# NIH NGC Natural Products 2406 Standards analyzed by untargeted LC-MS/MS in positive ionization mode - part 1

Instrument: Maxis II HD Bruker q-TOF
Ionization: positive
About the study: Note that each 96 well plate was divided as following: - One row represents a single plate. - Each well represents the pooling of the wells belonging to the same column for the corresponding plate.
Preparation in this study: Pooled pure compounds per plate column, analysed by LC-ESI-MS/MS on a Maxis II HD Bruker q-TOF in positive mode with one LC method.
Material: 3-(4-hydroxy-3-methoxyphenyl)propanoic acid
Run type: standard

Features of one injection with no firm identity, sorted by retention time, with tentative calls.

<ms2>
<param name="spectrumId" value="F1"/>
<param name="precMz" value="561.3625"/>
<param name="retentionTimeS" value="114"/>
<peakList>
<pt moz="84.0778" rel_int="60"/>
<pt moz="85.0827" rel_int="43"/>
<pt moz="102.0935" rel_int="475"/>
<pt moz="141.0788" rel_int="52"/>
<pt moz="144.1028" rel_int="341" ion="C7H14NO2+"/>
<pt moz="145.1060" rel_int="99"/>
<pt moz="154.0857" rel_int="76" ion="C8H12NO2+"/>
<pt moz="158.0856" rel_int="59"/>
<pt moz="168.0975" rel_int="62" ion="C4H14N3O4+"/>
<pt moz="182.0766" rel_int="75" ion="C4H12N3O5+"/>
<pt moz="201.1251" rel_int="413"/>
<pt moz="202.1301" rel_int="48"/>
<pt moz="212.0306" rel_int="81" ion="C7H6N3O5+"/>
<pt moz="243.1349" rel_int="810"/>
<pt moz="245.0667" rel_int="66"/>
<pt moz="257.0782" rel_int="116"/>
<pt moz="319.2354" rel_int="131"/>
<pt moz="320.2385" rel_int="56"/>
<pt moz="334.1525" rel_int="62" ion="C14H24NO8+"/>
<pt moz="401.2509" rel_int="44"/>
<pt moz="415.2131" rel_int="58"/>
<pt moz="422.9711" rel_int="58"/>
<pt moz="443.2524" rel_int="78" ion="C20H35N4O7+"/>
<pt moz="557.8688" rel_int="39"/>
<pt moz="559.2770" rel_int="75"/>
<pt moz="561.3624" rel_int="999" ion="precursor"/>
</peakList>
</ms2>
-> Tentatively deferoxamine, CC(=O)N(O)CCCCCNC(=O)CCC(=O)N(O)CCCCCNC(=O)CCC(=O)N(O)CCCCCN (C25H48N6O8, [M+H]+). Confidence 0.56.
Candidates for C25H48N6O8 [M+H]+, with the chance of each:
deferoxamine, CC(=O)N(O)CCCCCNC(=O)CCC(=O)N(O)CCCCCNC(=O)CCC(=O)N(O)CCCCCN: 0.56
CC(=O)N(O)CCCCCNC(=O)CCC(=O)N(O)CCCCCNCCCCCN(O)C(=O)CCC(N)=O: 0.03
none of these: 0.41

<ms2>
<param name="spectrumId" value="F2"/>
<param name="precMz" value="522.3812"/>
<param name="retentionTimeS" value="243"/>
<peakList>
<pt moz="79.0541" rel_int="96" ion="C6H7+"/>
<pt moz="85.0652" rel_int="232" ion="C5H9O+"/>
<pt moz="93.0715" rel_int="91" ion="C7H9+"/>
<pt moz="105.0696" rel_int="262" ion="C8H9+"/>
<pt moz="109.1007" rel_int="255" ion="C8H13+"/>
<pt moz="119.0867" rel_int="257" ion="C9H11+"/>
<pt moz="121.1005" rel_int="269" ion="C9H13+"/>
<pt moz="123.0800" rel_int="159" ion="C8H11O+"/>
<pt moz="123.1201" rel_int="108"/>
<pt moz="127.0734" rel_int="188"/>
<pt moz="127.1112" rel_int="297" ion="C8H15O+"/>
<pt moz="133.1021" rel_int="999" ion="C10H13+"/>
<pt moz="134.1046" rel_int="155"/>
<pt moz="135.1192" rel_int="229"/>
<pt moz="139.1093" rel_int="138"/>
<pt moz="147.1132" rel_int="232"/>
<pt moz="159.1188" rel_int="301"/>
<pt moz="171.1196" rel_int="208"/>
<pt moz="173.1334" rel_int="544" ion="C13H17+"/>
<pt moz="174.1317" rel_int="100"/>
<pt moz="175.1124" rel_int="564" ion="C12H15O+"/>
<pt moz="191.1443" rel_int="158" ion="C13H19O+"/>
<pt moz="193.1246" rel_int="641" ion="C12H17O2+"/>
<pt moz="215.1444" rel_int="189" ion="C15H19O+"/>
<pt moz="217.1593" rel_int="154" ion="C15H21O+"/>
<pt moz="233.1539" rel_int="992" ion="C15H21O2+"/>
<pt moz="235.1722" rel_int="649"/>
<pt moz="253.1825" rel_int="536"/>
</peakList>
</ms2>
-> Ion formula probably C30H52NO6+. Confidence 0.84.

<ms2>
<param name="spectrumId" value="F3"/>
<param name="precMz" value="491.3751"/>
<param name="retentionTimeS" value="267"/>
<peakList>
<pt moz="81.0727" rel_int="462"/>
<pt moz="85.0635" rel_int="142" ion="C5H9O+"/>
<pt moz="93.0684" rel_int="272" ion="C7H9+"/>
<pt moz="95.0858" rel_int="316" ion="C7H11+"/>
<pt moz="105.0444" rel_int="114"/>
<pt moz="107.0865" rel_int="620" ion="C8H11+"/>
<pt moz="108.1033" rel_int="128"/>
<pt moz="109.0671" rel_int="151"/>
<pt moz="109.1039" rel_int="142"/>
<pt moz="119.0851" rel_int="239" ion="C9H11+"/>
<pt moz="121.1025" rel_int="607" ion="C9H13+"/>
<pt moz="123.1158" rel_int="194" ion="C9H15+"/>
<pt moz="135.1156" rel_int="181" ion="C10H15+"/>
<pt moz="145.1051" rel_int="186"/>
<pt moz="159.1194" rel_int="270"/>
<pt moz="161.1347" rel_int="435"/>
<pt moz="163.1128" rel_int="174" ion="C11H15O+"/>
<pt moz="175.1467" rel_int="158" ion="C13H19+"/>
<pt moz="177.1267" rel_int="223" ion="C12H17O+"/>
<pt moz="177.1635" rel_int="999" ion="C13H21+"/>
<pt moz="181.1259" rel_int="169"/>
<pt moz="217.1614" rel_int="255"/>
<pt moz="217.1939" rel_int="113" ion="C16H25+"/>
<pt moz="219.1754" rel_int="391" ion="C15H23O+"/>
<pt moz="235.1428" rel_int="120"/>
<pt moz="235.1716" rel_int="308" ion="C15H23O2+"/>
<pt moz="237.1889" rel_int="709"/>
<pt moz="473.3630" rel_int="117" ion="C30H49O4+ (H2O lost)"/>
</peakList>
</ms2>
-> Ion formula probably C30H51O5+. Confidence 0.84.

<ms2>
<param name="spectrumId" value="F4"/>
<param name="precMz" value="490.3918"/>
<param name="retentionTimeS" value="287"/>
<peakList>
<pt moz="74.9112" rel_int="113"/>
<pt moz="81.0713" rel_int="225" ion="C6H9+"/>
<pt moz="82.0741" rel_int="141"/>
<pt moz="91.0559" rel_int="142" ion="C7H7+"/>
<pt moz="95.0844" rel_int="518" ion="C7H11+"/>
<pt moz="96.0884" rel_int="160"/>
<pt moz="105.0752" rel_int="156"/>
<pt moz="107.0877" rel_int="200"/>
<pt moz="109.0638" rel_int="192" ion="C7H9O+"/>
<pt moz="109.1011" rel_int="301" ion="C8H13+"/>
<pt moz="111.0484" rel_int="103"/>
<pt moz="111.1184" rel_int="113" ion="C8H15+"/>
<pt moz="119.0869" rel_int="821" ion="C9H11+"/>
<pt moz="123.1167" rel_int="256" ion="C9H15+"/>
<pt moz="133.1012" rel_int="767" ion="C10H13+"/>
<pt moz="135.1167" rel_int="281" ion="C10H15+"/>
<pt moz="139.1144" rel_int="205"/>
<pt moz="147.1187" rel_int="530" ion="C11H15+"/>
<pt moz="149.1315" rel_int="124" ion="C11H17+"/>
<pt moz="159.1190" rel_int="137"/>
<pt moz="161.1329" rel_int="677" ion="C12H17+"/>
<pt moz="171.9225" rel_int="110"/>
<pt moz="175.1125" rel_int="116" ion="C12H15O+"/>
<pt moz="203.1807" rel_int="999" ion="C15H23+"/>
<pt moz="217.1581" rel_int="121" ion="C15H21O+"/>
<pt moz="221.1897" rel_int="247" ion="C15H25O+"/>
<pt moz="235.1730" rel_int="171"/>
<pt moz="253.1802" rel_int="176" ion="C15H25O3+"/>
</peakList>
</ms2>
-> Ion formula probably C30H52NO4+. Confidence 0.52.

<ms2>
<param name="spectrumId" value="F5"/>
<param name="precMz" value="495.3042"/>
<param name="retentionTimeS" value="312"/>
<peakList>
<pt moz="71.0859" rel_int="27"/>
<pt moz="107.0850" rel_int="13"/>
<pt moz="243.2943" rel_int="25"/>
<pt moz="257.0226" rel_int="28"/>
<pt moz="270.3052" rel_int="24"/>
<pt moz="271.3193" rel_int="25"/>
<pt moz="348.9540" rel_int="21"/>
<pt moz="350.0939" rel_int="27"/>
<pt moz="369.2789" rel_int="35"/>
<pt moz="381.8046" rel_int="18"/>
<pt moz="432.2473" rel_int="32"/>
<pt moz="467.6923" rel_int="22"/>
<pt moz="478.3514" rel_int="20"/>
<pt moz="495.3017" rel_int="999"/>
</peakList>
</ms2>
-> Ion formula probably C29H45NaO3P+. Another ion of the same compound would help confirm this.

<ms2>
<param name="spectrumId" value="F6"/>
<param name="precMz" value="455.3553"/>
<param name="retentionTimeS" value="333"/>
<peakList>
<pt moz="79.0543" rel_int="115" ion="C6H7+"/>
<pt moz="81.0726" rel_int="99"/>
<pt moz="83.0873" rel_int="109" ion="C6H11+"/>
<pt moz="91.0544" rel_int="150" ion="C7H7+"/>
<pt moz="93.0662" rel_int="138"/>
<pt moz="95.0854" rel_int="248" ion="C7H11+"/>
<pt moz="105.0701" rel_int="199" ion="C8H9+"/>
<pt moz="107.0884" rel_int="163"/>
<pt moz="109.1011" rel_int="466" ion="C8H13+"/>
<pt moz="119.0583" rel_int="135"/>
<pt moz="119.0876" rel_int="999"/>
<pt moz="121.0812" rel_int="92"/>
<pt moz="121.1021" rel_int="186" ion="C9H13+"/>
<pt moz="132.0950" rel_int="110"/>
<pt moz="133.1008" rel_int="442" ion="C10H13+"/>
<pt moz="144.0899" rel_int="105"/>
<pt moz="145.1006" rel_int="215" ion="C11H13+"/>
<pt moz="147.1188" rel_int="639" ion="C11H15+"/>
<pt moz="157.8952" rel_int="101"/>
<pt moz="159.1157" rel_int="278" ion="C12H15+"/>
<pt moz="161.1355" rel_int="422"/>
<pt moz="175.1130" rel_int="152" ion="C12H15O+"/>
<pt moz="175.1499" rel_int="169" ion="C13H19+"/>
<pt moz="186.9773" rel_int="91"/>
<pt moz="195.8314" rel_int="98"/>
<pt moz="201.1318" rel_int="145"/>
<pt moz="203.1797" rel_int="504" ion="C15H23+"/>
<pt moz="455.3523" rel_int="260" ion="precursor"/>
</peakList>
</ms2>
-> Ion formula probably C30H47O3+. Confidence 0.82.
